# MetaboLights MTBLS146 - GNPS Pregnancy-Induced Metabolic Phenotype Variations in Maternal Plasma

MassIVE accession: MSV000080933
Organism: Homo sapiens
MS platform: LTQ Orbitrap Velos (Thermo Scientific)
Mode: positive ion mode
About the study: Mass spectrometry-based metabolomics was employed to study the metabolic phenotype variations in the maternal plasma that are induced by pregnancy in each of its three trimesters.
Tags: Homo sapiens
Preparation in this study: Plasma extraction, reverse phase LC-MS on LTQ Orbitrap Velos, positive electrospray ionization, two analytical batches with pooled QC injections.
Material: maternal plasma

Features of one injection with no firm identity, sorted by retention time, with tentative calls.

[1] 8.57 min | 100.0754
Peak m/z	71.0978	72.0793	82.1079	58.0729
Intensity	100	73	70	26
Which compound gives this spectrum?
Ion formula probably C5H10NO+. Much of the strong signal is not assigned to this ion.

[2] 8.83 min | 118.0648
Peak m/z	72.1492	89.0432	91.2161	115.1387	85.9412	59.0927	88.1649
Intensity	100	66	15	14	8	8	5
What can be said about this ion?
Ion formula probably C8H8N+. A better scan would help confirm this. Much of the strong signal is not assigned to this ion.

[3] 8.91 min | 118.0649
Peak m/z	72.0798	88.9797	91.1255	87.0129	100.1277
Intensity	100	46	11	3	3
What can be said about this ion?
Ion formula probably C8H8N+. A better scan would help confirm this. Much of the strong signal is not assigned to this ion.

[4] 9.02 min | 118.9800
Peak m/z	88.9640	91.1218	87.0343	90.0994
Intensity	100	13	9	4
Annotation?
Reads as inorganic or metal-containing ion. A better scan would help confirm this.

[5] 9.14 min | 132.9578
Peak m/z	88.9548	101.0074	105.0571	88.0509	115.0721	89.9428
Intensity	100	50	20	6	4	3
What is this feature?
Reads as inorganic or metal-containing ion. A better scan would help confirm this.

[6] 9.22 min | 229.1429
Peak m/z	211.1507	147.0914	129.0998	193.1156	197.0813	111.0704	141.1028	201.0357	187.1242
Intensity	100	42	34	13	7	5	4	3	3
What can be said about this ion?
Ion formula probably C12H21O4+. A better scan would help confirm this. Much of the strong signal is not assigned to this ion.

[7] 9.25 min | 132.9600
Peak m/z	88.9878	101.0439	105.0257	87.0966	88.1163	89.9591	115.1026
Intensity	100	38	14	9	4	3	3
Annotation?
Reads as inorganic or metal-containing ion. A better scan would help confirm this.

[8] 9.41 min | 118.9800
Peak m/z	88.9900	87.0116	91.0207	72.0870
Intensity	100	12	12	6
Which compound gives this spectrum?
Reads as inorganic or metal-containing ion. A better scan would help confirm this.

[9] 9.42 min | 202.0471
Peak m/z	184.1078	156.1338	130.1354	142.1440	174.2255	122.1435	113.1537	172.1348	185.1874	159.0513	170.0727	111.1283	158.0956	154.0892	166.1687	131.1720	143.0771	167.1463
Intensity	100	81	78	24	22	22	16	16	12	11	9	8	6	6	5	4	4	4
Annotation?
Ion formula probably C9H9NNaO3+. This ion alone may not settle the call. Much of the strong signal is not assigned to this ion.

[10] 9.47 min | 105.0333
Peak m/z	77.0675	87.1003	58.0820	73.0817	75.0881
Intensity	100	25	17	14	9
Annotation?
Ion formula probably C7H5O+. A better scan would help confirm this. Much of the strong signal is not assigned to this ion.

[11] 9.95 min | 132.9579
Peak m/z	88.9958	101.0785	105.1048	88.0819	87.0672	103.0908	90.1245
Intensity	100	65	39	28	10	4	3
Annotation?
Reads as inorganic or metal-containing ion. A better scan would help confirm this.

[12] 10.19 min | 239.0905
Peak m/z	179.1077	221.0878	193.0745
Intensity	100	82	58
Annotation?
Ion formula probably C12H15O5+. A better scan would help confirm this. Much of the strong signal is not assigned to this ion.

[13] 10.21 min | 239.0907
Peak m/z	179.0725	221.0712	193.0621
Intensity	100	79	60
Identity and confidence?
Ion formula probably C12H15O5+. A better scan would help confirm this. Much of the strong signal is not assigned to this ion.

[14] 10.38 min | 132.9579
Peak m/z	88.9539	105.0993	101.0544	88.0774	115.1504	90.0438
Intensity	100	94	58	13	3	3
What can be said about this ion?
Reads as inorganic or metal-containing ion. A better scan would help confirm this.

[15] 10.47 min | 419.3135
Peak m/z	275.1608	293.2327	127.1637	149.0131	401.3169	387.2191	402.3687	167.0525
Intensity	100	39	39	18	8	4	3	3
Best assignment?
Ion formula probably C26H43O4+. A better scan would help confirm this. Much of the strong signal is not assigned to this ion.

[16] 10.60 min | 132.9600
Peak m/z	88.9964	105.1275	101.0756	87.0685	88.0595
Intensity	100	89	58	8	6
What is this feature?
Reads as inorganic or metal-containing ion. A better scan would help confirm this.

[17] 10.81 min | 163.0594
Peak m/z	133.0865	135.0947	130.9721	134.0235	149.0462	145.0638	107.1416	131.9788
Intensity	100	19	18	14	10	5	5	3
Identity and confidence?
Ion formula probably C6H11O5+. A better scan would help confirm this. Much of the strong signal is not assigned to this ion.

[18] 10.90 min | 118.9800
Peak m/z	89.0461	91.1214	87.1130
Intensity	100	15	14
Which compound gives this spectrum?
Reads as inorganic or metal-containing ion. A better scan would help confirm this.

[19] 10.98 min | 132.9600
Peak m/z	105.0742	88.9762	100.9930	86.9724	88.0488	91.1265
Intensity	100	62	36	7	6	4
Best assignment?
Reads as inorganic or metal-containing ion. A better scan would help confirm this.

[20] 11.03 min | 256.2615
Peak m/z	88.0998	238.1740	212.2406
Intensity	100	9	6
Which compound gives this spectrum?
Ion formula probably C16H34NO+. A better scan would help confirm this. Much of the strong signal is not assigned to this ion.

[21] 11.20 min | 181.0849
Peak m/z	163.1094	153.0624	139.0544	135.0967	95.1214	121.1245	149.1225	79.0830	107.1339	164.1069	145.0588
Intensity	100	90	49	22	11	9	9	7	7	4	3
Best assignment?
Ion formula probably C10H13O3+. A better scan would help confirm this. Much of the strong signal is not assigned to this ion.

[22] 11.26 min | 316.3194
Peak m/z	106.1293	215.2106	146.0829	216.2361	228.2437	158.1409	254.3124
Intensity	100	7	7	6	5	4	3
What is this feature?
Ion formula probably C19H42NO2+. A better scan would help confirm this. Much of the strong signal is not assigned to this ion.

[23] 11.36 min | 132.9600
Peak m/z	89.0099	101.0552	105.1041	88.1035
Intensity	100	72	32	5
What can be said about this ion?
Reads as inorganic or metal-containing ion. A better scan would help confirm this.

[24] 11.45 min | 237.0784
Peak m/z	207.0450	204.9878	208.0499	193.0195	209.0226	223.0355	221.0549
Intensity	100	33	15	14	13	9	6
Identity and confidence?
Reads as siloxane background ion. A better scan would help confirm this.

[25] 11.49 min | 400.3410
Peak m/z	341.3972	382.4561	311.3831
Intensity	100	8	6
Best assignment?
Ion formula probably C23H46NO4+. A better scan would help confirm this. Much of the strong signal is not assigned to this ion.
